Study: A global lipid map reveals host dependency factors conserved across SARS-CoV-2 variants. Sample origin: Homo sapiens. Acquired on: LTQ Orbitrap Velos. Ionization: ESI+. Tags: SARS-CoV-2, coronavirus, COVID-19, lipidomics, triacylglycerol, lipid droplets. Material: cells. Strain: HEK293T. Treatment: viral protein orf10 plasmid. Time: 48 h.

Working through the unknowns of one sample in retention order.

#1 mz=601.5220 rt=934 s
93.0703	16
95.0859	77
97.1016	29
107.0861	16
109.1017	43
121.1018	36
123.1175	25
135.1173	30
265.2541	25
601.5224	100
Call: Likely formula C39H70O5 ([M+H-H2O]+, ion C39H69O4+).
Peak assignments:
m/z 93.0703 C7H9+
m/z 95.0859 C7H11+
m/z 97.1016 C7H13+
m/z 107.0861 C8H11+
m/z 109.1017 C8H13+
m/z 121.1018 C9H13+
m/z 123.1175 C9H15+
m/z 135.1173 C10H15+
m/z 265.2541 C18H33O+
m/z 601.5224 C39H69O4+ precursor

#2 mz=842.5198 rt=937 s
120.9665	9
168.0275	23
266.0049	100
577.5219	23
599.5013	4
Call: Tentative composition C42H78NNaO12P+.
Peak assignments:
m/z 168.0275 C5H7NNaO4+
m/z 266.0049 C5H10NNaO8P+
m/z 577.5219 C37H69O4+

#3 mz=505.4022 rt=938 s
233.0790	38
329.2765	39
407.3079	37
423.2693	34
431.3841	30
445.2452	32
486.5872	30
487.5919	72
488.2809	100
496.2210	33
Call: Tentative composition C30H53N2O4+. This scan alone may not settle the call. Much of the strong signal is not assigned to this ion.

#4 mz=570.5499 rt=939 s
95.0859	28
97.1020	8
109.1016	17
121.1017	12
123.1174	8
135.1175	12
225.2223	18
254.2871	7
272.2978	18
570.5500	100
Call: Low-mass fragments fit 135.1175 C10H15+, 123.1174 C9H15+, 121.1017 C9H13+, 109.1016 C8H13+, 97.1020 C7H13+, 95.0859 C7H11+.

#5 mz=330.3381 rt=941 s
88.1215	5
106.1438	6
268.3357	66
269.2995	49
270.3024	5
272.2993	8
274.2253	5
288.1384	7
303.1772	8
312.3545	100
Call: Tentative composition C20H44NO2+. This scan alone may not settle the call. Much of the strong signal is not assigned to this ion.

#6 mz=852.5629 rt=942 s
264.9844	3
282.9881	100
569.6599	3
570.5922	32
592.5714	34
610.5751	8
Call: Tentative composition C43H83NO13P+. This scan alone may not settle the call.

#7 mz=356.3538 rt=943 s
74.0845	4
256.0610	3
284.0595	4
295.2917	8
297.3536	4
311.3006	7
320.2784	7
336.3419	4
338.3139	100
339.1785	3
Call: Composition C22H46NO2+; not identified further. Much of the strong signal is not assigned to this ion.

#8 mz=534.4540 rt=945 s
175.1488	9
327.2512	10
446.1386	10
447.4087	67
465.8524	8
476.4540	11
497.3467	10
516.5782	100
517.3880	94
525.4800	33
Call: Tentative composition C33H60NO4+. This scan alone may not settle the call. Much of the strong signal is not assigned to this ion.
